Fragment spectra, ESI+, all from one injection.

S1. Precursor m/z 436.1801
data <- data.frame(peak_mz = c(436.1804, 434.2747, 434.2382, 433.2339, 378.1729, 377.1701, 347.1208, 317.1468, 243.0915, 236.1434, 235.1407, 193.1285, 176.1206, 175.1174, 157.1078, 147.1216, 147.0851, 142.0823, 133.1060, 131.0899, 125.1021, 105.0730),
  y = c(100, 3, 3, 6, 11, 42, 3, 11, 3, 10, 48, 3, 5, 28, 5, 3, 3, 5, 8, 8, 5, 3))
Ranked ion formulas (unconfirmed): C22H30NO6S+ (79% of fragment height). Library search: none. tR 286 s.

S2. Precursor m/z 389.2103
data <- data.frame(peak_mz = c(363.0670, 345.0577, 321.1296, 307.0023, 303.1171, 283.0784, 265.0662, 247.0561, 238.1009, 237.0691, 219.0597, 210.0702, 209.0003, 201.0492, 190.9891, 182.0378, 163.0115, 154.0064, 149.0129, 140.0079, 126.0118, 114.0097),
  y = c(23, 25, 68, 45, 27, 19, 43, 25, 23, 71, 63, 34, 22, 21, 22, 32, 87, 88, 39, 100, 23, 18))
Formula: undetermined. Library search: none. tR 325 s.

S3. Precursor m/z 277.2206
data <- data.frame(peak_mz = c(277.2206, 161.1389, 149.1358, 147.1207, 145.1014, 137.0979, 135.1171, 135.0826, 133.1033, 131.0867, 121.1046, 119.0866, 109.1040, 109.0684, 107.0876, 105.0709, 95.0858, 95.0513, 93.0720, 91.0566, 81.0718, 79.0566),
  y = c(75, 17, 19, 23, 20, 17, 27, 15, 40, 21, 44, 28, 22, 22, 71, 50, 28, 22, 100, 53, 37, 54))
Small ions: 107.0876 C8H11+, 81.0718 C6H9+. Formula: undetermined. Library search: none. tR 351 s.

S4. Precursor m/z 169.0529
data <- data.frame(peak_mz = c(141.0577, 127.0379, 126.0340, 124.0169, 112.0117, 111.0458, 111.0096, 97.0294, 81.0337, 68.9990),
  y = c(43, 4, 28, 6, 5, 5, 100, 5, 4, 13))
Losses from the precursor: CO to 141.0577. Ranked ion formulas (unconfirmed): C6H6FN4O+ (57% of fragment height). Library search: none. tR 107 s.

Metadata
Sample origin: Homo sapiens
MS platform: maXis
Preparation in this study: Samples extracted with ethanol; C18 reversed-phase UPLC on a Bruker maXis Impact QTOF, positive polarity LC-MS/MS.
Material: oral cavity swab
Clinical group: healthy late preterm infant
Method: C18 RP-UPLC maXis Impact positive mode
Accession: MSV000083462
